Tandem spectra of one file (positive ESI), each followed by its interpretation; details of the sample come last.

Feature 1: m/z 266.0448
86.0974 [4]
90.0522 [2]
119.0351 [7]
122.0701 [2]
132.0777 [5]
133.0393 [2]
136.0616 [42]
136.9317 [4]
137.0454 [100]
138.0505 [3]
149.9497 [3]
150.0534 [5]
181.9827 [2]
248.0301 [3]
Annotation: Fragments with one fitting formula: 137.0454 C5H5N4O+, 136.0616 C5H6N5+, 119.0351 C5H3N4+. Possible markers: 136.0616 (protonated adenine). Eluted at 0.5 min.

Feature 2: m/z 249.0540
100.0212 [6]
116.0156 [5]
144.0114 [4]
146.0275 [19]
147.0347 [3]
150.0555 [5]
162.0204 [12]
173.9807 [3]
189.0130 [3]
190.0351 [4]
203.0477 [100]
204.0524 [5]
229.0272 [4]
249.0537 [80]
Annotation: Ion C8H13N2O5S+, likely [M+H]+ of C8H12N2O5S; structure open. Eluted at 0.6 min.
Chance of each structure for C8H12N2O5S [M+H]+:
  O=C(O)CNC(=O)C1CSCC(C(=O)O)N1 (in silico) 0.11
  something else 0.89
Peaks:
  249.0537 C8H13N2O5S+ precursor
  203.0477 C7H11N2O3S+ (CH2O2 lost)
  150.0555 C8H8NO2+ (H5NO3S lost)
  146.0275 C5H8NO2S+ (C3H5NO3 lost)
  144.0114 C5H6NO2S+ (C3H7NO3 lost)
  116.0156 C4H6NOS+ (C4H7NO4 lost)
  100.0212 C4H6NS+ (C4H7NO5 lost)

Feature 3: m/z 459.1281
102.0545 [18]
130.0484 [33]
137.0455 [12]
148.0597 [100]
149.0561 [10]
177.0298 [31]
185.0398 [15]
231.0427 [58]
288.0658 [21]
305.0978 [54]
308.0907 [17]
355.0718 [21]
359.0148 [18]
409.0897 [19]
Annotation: Fragments with one fitting formula: 137.0455 C5H5N4O+, 102.0545 C4H8NO2+. Eluted at 0.7 min.

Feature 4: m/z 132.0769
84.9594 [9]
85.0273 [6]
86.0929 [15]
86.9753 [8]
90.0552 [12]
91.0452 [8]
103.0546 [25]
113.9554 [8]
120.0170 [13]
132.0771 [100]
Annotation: Tentative composition C4H10N3O2+. This scan alone may not settle the call. Eluted at 0.9 min.

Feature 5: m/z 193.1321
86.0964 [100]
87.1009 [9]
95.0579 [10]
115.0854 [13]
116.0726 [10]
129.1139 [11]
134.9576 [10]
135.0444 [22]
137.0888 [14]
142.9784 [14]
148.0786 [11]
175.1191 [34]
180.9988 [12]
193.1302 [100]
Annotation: Losses from the precursor: C6H6 to 115.0854. Fragments with one fitting formula: 129.1139 C5H13N4+, 86.0964 C5H12N+. Possible markers: 86.0964 (leucine or isoleucine immonium). Eluted at 1.6 min.

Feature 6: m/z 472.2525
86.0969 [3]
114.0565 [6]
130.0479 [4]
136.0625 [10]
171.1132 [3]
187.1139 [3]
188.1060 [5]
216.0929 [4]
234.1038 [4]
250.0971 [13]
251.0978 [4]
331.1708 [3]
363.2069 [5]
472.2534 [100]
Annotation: Fragments with one fitting formula: 171.1132 C8H15N2O2+, 86.0969 C5H12N+. Possible markers: 86.0969 (leucine or isoleucine immonium). Eluted at 1.7 min.

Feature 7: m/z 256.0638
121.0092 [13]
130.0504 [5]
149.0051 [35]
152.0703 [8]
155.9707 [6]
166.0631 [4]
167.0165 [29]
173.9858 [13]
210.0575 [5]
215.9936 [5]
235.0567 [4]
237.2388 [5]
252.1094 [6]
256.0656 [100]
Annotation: Candidate ion formulas, none certain: C11H14NO4S+ (49% of fragment height). Top candidate: [M+H]+ of C11H13NO4S. Assuming C11H14NO4S+: main product ions: 210.0575 C10H12NO2S+, 173.9858 C5H4NO4S+, 167.0165 C8H7O2S+, 152.0703 C8H10NO2+, 149.0051 C8H5OS+, 130.0504 C5H8NO3+. Losses from the precursor: CH2O2 to 210.0575. Eluted at 1.7 min.

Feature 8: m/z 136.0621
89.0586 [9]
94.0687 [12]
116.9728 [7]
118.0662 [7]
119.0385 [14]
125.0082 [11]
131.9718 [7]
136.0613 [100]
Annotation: Tentative composition C5H6N5+. Eluted at 1.7 min.

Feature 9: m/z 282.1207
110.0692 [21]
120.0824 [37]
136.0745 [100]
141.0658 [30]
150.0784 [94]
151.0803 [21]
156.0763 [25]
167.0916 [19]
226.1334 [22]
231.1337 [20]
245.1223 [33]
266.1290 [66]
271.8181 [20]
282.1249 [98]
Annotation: Losses from the precursor: C5H8O4 to 150.0784. Fragments with one fitting formula: 141.0658 C6H9N2O2+. Eluted at 1.7 min.

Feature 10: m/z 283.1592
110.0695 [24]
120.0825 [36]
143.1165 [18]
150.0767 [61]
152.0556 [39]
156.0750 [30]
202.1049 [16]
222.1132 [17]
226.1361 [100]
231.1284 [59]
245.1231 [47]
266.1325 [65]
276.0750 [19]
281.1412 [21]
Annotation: Losses from the precursor: NH3 to 266.1325. Eluted at 1.7 min.

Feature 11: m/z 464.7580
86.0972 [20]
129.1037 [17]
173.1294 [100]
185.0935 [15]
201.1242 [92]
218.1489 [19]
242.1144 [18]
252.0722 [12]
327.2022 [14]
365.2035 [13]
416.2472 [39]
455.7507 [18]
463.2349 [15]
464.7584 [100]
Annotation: Unassigned. Eluted at 1.8 min.

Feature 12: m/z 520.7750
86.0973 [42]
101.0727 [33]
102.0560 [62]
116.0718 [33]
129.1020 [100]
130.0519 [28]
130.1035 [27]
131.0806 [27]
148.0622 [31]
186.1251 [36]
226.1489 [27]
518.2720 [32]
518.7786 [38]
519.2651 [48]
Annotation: Fragments with one fitting formula: 148.0622 C6H6N5+, 129.1020 C6H13N2O+. Eluted at 1.8 min.

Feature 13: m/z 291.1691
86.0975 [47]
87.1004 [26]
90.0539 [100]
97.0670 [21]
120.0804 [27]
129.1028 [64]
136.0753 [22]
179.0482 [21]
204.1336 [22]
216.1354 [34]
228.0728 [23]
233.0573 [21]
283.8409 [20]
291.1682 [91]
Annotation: Fragments with one fitting formula: 136.0753 C8H10NO+, 129.1028 C6H13N2O+, 120.0804 C8H10N+. Possible markers: 136.0753 (tyrosine immonium), 120.0804 (phenylalanine immonium). Eluted at 1.8 min.

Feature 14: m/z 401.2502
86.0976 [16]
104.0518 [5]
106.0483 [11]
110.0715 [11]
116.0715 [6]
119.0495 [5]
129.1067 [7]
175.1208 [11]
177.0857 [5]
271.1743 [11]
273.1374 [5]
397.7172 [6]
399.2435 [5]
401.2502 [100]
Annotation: Fragments with one fitting formula: 110.0715 C5H8N3+. Possible markers: 110.0715 (histidine immonium). Eluted at 1.9 min.

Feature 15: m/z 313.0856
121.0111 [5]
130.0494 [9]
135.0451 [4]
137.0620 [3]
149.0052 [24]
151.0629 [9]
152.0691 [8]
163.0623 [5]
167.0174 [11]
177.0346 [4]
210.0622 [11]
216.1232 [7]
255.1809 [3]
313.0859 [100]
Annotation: Fragments with one fitting formula: 130.0494 C5H8NO3+. Eluted at 1.9 min.

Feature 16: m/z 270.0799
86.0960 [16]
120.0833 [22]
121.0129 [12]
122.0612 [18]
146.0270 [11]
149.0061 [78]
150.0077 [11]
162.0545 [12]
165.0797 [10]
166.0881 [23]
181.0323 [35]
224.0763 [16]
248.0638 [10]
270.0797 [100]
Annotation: Candidate ion formulas, none certain: C12H16NO4S+ (34% of fragment height). Fragments with one fitting formula: 86.0960 C5H12N+. Possible markers: 86.0960 (leucine or isoleucine immonium). Eluted at 1.9 min.

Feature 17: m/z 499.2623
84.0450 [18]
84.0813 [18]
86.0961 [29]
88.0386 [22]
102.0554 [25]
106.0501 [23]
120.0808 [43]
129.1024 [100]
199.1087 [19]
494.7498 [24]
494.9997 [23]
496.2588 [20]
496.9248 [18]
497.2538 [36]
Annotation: Fragments with one fitting formula: 129.1024 C6H13N2O+, 120.0808 C8H10N+, 106.0501 C3H8NO3+, 102.0554 C4H8NO2+, 86.0961 C5H12N+, 84.0813 C5H10N+, 84.0450 C4H6NO+. Possible markers: 120.0808 (phenylalanine immonium), 86.0961 (leucine or isoleucine immonium), 84.0813 (lysine or pipecolate immonium). Eluted at 1.9 min.

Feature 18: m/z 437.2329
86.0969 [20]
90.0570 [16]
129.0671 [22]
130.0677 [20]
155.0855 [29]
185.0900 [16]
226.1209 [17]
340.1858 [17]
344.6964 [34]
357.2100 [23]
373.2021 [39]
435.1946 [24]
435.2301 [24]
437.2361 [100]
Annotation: Fragments with one fitting formula: 155.0855 C12H11+, 86.0969 C5H12N+. Possible markers: 86.0969 (leucine or isoleucine immonium). Eluted at 2.0 min.

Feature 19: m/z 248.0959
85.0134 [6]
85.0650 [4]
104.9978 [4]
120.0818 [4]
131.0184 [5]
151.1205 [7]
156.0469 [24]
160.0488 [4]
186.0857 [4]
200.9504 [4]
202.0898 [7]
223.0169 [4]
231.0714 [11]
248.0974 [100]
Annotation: Losses from the precursor: CH2O2 to 202.0898. Fragments with one fitting formula: 85.0650 C5H9O+. Eluted at 2.0 min.

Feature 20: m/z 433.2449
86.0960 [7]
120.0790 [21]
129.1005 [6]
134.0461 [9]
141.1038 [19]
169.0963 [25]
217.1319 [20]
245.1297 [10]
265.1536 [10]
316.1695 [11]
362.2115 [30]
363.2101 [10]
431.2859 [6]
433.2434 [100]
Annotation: Tentative composition C22H33N4O5+. Eluted at 2.1 min.
Peaks:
  433.2434 C22H33N4O5+ precursor
  362.2115 C22H26N4O+•
  316.1695 C20H20N4+•
  169.0963 C8H13N2O2+
  86.0960 C5H12N+

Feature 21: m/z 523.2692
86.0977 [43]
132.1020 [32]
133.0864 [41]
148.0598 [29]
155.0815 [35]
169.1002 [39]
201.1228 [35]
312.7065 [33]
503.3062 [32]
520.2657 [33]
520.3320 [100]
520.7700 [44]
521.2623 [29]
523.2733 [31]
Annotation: Fragments with one fitting formula: 155.0815 C7H11N2O2+, 133.0864 C6H13O3+, 132.1020 C6H14NO2+. Possible markers: 133.0864 (polyethylene glycol unit). Eluted at 2.1 min.

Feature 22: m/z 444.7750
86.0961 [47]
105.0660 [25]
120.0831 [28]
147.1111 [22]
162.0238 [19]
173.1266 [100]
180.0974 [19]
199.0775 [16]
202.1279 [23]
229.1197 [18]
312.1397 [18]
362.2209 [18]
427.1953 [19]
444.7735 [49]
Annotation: Fragments with one fitting formula: 105.0660 C3H9N2O2+, 86.0961 C5H12N+. Possible markers: 86.0961 (leucine or isoleucine immonium). Eluted at 2.3 min.

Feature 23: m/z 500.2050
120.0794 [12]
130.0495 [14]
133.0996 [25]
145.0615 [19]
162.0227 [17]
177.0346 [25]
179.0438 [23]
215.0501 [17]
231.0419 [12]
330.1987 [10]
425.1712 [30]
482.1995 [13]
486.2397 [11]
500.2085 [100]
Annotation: Fragments with one fitting formula: 130.0495 C5H8NO3+. Eluted at 2.5 min.

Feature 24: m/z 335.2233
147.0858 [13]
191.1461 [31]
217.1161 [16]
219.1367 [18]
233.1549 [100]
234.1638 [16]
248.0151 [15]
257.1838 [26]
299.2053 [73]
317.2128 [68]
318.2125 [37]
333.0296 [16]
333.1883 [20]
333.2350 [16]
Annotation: Losses from the precursor: H2O to 317.2128. Eluted at 2.9 min.

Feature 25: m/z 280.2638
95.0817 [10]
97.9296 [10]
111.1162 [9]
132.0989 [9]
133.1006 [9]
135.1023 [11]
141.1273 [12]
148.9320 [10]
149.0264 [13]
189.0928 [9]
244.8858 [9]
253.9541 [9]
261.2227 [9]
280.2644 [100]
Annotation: Tentative composition C18H34NO+. Eluted at 3.4 min.

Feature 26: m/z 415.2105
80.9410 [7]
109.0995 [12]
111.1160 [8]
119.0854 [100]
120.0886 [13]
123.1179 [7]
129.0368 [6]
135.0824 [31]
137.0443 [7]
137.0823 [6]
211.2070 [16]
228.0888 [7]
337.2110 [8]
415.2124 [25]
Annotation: Ion C24H31O6+, likely [M+H]+ of C24H30O6; structure open. This scan alone may not settle the call. Eluted at 3.6 min.
Peaks:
  415.2124 C24H31O6+ precursor
  137.0443 C4H9O5+
  123.1179 C9H15+
  119.0854 C9H11+
  111.1160 C8H15+

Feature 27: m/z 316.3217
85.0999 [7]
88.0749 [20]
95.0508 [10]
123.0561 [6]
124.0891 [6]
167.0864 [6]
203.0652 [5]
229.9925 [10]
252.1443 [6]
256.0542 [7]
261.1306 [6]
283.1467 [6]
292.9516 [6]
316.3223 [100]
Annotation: Tentative composition C19H42NO2+. Eluted at 3.7 min.

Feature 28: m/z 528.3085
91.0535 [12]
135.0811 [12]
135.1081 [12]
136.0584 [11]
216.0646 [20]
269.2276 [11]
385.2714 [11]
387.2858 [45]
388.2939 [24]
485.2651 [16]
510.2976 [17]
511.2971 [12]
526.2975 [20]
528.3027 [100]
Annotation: Losses from the precursor: H2O to 510.2976. Fragments with one fitting formula: 135.0811 C9H11O+. Eluted at 4.3 min.

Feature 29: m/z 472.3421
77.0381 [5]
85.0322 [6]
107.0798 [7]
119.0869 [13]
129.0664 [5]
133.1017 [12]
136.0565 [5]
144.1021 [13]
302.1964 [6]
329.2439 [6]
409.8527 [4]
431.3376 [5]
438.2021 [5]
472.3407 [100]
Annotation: Tentative composition C29H46NO4+. Eluted at 4.4 min.

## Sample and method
Source: Mus musculus
Instrument: maXis
Dataset: CalTech murine model autism study
Keywords: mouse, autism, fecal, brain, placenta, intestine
